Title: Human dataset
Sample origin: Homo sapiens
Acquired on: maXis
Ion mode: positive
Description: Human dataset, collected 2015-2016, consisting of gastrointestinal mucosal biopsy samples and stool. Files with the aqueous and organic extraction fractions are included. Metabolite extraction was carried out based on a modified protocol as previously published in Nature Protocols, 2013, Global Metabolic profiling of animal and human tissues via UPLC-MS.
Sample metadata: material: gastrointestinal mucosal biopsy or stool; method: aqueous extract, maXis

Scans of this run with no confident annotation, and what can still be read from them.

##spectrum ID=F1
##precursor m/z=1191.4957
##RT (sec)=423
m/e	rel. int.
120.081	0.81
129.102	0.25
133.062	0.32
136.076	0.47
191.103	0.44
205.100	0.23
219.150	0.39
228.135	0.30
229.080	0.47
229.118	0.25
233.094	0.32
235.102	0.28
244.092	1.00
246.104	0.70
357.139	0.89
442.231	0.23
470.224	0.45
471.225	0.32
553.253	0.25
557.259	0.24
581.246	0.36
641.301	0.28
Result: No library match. No formula scored well. Fragments with one fitting formula: 136.076 C8H10NO+, 120.081 C8H10N+.

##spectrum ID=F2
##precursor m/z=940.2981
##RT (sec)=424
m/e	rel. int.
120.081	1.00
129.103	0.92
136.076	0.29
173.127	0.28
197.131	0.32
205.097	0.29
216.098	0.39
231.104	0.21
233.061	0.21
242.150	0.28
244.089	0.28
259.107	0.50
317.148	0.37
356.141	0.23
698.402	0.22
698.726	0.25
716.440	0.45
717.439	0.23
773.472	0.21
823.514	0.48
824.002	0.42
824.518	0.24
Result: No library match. No formula scored well. Fragments with one fitting formula: 120.081 C8H10N+.

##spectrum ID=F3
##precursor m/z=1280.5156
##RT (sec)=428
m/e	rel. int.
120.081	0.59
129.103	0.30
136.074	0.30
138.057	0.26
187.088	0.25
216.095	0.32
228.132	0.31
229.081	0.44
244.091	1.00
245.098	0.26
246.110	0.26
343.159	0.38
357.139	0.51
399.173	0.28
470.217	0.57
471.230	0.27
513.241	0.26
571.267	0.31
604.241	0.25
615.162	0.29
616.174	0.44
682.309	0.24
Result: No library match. No formula scored well. Fragments with one fitting formula: 129.103 C6H13N2O+, 120.081 C8H10N+.

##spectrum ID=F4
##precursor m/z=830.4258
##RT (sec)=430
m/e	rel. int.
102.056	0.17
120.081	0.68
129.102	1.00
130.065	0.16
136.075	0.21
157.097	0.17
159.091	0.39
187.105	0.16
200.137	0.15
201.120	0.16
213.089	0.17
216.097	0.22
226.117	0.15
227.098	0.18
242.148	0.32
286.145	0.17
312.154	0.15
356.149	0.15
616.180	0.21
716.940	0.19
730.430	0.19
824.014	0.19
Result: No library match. No formula scored well. Fragments with one fitting formula: 130.065 C9H8N+, 120.081 C8H10N+.

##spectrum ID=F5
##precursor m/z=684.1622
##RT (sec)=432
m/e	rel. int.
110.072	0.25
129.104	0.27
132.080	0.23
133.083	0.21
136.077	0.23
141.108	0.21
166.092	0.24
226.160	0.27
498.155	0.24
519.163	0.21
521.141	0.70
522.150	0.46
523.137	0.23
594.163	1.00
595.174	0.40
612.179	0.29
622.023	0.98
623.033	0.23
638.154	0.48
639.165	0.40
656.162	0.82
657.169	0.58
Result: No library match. No formula scored well. Losses from the precursor: CH2O2 to 638.154. Fragments with one fitting formula: 132.080 C9H10N+.

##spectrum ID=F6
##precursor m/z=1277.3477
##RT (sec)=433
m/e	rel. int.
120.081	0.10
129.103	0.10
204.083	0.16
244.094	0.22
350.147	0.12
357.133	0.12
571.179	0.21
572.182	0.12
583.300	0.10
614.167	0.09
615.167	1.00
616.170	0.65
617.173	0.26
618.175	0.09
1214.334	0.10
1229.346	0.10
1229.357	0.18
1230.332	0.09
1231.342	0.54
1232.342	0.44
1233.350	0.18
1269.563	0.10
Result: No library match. No formula scored well. Losses from the precursor: CO2 to 1233.350, CH2O2 to 1231.342, CH4S to 1229.346. Fragments with one fitting formula: 129.103 C6H13N2O+, 120.081 C8H10N+.

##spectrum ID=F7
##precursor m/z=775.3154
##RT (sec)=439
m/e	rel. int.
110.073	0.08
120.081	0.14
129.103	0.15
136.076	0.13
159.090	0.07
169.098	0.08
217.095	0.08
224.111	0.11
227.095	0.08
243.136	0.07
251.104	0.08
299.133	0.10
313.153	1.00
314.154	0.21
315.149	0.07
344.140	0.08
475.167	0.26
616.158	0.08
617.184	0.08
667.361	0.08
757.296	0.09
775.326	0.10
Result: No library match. No formula scored well. Fragments with one fitting formula: 129.103 C6H13N2O+, 120.081 C8H10N+.

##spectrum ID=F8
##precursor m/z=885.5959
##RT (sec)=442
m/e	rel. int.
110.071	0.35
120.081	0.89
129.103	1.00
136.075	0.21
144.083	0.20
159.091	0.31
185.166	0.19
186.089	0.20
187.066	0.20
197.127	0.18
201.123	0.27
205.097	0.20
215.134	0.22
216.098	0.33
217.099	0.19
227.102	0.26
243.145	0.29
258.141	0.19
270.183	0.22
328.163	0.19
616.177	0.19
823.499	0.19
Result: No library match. No formula scored well. Fragments with one fitting formula: 129.103 C6H13N2O+, 120.081 C8H10N+.

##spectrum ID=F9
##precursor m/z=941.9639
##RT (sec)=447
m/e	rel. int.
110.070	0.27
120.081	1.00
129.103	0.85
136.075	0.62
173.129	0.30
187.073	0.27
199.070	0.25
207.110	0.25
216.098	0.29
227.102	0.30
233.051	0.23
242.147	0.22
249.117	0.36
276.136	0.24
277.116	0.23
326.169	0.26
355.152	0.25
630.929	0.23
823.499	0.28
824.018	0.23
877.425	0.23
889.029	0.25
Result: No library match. No formula scored well. Fragments with one fitting formula: 129.103 C6H13N2O+, 120.081 C8H10N+.

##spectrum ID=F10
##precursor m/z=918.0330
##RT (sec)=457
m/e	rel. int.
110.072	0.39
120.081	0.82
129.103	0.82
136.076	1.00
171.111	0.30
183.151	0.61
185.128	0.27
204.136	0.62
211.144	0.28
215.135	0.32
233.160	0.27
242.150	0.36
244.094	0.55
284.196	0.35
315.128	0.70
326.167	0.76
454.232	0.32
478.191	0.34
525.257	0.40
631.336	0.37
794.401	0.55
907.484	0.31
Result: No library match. No formula scored well. Fragments with one fitting formula: 136.076 C8H10NO+, 129.103 C6H13N2O+, 120.081 C8H10N+.

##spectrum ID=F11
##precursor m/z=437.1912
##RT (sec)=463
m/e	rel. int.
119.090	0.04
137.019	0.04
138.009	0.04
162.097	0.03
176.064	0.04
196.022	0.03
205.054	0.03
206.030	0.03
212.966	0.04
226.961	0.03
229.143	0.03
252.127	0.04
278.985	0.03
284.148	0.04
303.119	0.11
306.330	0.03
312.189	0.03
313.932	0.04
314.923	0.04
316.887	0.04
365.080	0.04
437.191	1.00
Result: Tentative composition C24H30NaO6+. This scan alone may not settle the call.

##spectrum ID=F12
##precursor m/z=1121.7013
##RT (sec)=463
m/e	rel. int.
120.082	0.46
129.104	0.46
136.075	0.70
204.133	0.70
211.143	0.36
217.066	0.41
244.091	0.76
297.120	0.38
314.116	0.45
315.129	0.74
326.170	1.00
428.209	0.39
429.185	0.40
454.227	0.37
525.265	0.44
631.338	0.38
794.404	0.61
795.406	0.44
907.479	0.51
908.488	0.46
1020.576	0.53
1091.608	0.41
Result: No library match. No formula scored well. Fragments with one fitting formula: 120.082 C8H10N+.

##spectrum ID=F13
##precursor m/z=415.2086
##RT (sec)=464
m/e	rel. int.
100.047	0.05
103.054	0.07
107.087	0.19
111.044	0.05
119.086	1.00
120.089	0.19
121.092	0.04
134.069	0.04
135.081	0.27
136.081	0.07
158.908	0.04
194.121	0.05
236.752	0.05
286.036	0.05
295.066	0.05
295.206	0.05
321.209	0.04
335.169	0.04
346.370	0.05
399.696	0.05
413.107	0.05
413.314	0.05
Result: Likely CC(=O)OCC(=CC(=O)O)CCC1C(C=O)=CC(O)C2C(C)(C)CCCC12C or a close isomer (C22H32O6, [M+Na]+). Class: Prenol lipids.
Possible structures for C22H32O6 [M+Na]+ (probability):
- CC(=O)OCC(=CC(=O)O)CCC1C(C=O)=CC(O)C2C(C)(C)CCCC12C, p=0.47
- other, p=0.53
Assigned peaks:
- 103.054: C8H7+
- 111.044: C6H7O2+
- 119.086: C9H11+
- 135.081: C9H11O+
- 295.206: C21H27O+ loss of CH5NaO5

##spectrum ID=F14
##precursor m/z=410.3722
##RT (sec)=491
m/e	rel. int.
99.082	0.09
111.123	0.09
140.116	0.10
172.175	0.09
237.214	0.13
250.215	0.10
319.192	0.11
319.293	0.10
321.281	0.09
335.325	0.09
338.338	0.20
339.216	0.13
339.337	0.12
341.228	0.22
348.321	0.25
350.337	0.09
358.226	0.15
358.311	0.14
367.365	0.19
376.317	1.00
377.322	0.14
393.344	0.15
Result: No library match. Ranked ion formulas (unconfirmed): C24H48N3O2+ (27% of fragment height). Losses from the precursor: NH3 to 393.344, HNCO to 367.365.

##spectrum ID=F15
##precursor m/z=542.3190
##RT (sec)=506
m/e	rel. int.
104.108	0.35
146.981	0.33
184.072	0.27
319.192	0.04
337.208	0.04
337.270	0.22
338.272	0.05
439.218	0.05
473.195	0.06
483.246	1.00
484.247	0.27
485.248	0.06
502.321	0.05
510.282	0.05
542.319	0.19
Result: Likely formula C26H50NO7P ([M+Na]+, ion C26H50NNaO7P+).
Assigned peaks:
- 104.108: C5H14NO+
- 146.981: C2H5NaO4P+
- 439.218: C21H37NaO6P+ loss of C5H13NO
- 483.246: C23H41NaO7P+ loss of C3H9N
- 542.319: C26H50NNaO7P+ (precursor)

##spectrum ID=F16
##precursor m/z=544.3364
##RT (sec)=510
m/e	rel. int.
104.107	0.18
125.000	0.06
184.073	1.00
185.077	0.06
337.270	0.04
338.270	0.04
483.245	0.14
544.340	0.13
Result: Likely the lipid LPC 20:4 (C28H50NO7P, [M+H]+).
Assigned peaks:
- 104.107: C5H14NO+
- 125.000: C2H6O4P+
- 184.073: C5H15NO4P+
- 337.270: C21H37O3+
- 338.270: C20H36NO3+
- 544.340: C28H51NO7P+ (precursor)

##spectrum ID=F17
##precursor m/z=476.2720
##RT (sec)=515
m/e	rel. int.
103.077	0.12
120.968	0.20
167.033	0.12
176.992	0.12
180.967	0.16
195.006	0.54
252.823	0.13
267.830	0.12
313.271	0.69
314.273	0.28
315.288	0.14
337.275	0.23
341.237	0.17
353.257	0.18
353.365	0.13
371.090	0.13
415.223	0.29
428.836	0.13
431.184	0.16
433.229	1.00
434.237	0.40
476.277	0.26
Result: Tentatively the lipid LPE 16:0 (C21H44NO7P, [M+Na]+).
Assigned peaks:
- 120.968: C2H2O4P+
- 167.033: C8H7O4+
- 176.992: C3H7NaO5P+
- 313.271: C19H37O3+ loss of C2H7NNaO4P
- 315.288: C19H39O3+ loss of C2H5NNaO4P
- 415.223: C19H37NaO6P+ loss of C2H7NO
- 433.229: C19H39NaO7P+ loss of C2H5N
- 476.277: C21H44NNaO7P+ (precursor)

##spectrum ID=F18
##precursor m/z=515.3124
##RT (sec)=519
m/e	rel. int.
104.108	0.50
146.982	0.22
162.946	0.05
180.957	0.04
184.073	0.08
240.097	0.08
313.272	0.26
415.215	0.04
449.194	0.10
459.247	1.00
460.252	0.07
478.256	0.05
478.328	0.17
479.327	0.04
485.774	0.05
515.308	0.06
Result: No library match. No formula scored well. Losses from the precursor: C4H8 to 459.247. Fragments with one fitting formula: 104.108 C5H14NO+.

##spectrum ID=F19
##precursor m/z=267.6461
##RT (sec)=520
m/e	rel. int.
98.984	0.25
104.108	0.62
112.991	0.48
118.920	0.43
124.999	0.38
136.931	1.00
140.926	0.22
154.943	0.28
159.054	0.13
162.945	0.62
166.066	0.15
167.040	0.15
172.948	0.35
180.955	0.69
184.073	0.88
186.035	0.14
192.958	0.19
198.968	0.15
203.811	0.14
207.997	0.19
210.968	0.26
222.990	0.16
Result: Likely inorganic or metal-containing ion. This scan alone may not settle the call.

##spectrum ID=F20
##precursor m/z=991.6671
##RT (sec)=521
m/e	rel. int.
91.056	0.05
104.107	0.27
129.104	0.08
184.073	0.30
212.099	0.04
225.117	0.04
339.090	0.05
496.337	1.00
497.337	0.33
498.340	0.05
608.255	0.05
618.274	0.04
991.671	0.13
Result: Composition C48H101N2O14P2+; not identified further. This scan alone may not settle the call.
Assigned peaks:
- 104.107: C5H14NO+
- 184.073: C5H15NO4P+
- 608.255: C23H48NO13P2+
- 991.671: C48H101N2O14P2+ (precursor)

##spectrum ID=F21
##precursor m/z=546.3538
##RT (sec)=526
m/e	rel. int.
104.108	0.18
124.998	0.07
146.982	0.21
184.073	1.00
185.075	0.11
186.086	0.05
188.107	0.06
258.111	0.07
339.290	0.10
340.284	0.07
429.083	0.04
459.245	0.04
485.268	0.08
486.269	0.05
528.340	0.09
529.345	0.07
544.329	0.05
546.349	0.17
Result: Likely formula C28H52NO7P ([M+H]+, ion C28H53NO7P+). Class: Glycerophospholipids.
Assigned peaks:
- 104.108: C5H14NO+
- 184.073: C5H15NO4P+
- 188.107: C12H14NO+
- 339.290: C21H39O3+
- 340.284: C20H38NO3+
- 528.340: C28H51NO6P+ loss of H2O
- 546.349: C28H53NO7P+ (precursor)

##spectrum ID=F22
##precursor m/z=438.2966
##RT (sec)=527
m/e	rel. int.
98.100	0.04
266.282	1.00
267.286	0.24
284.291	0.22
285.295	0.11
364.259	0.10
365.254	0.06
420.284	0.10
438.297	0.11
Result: Likely formula C21H44NO6P ([M+H]+, ion C21H45NO6P+). Class: Glycerophospholipids. This scan alone may not settle the call.
Assigned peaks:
- 266.282: C18H36N+ loss of C3H9O6P
- 364.259: C18H39NO4P+ loss of C3H6O2
- 420.284: C21H43NO5P+ loss of H2O
- 438.297: C21H45NO6P+ (precursor)
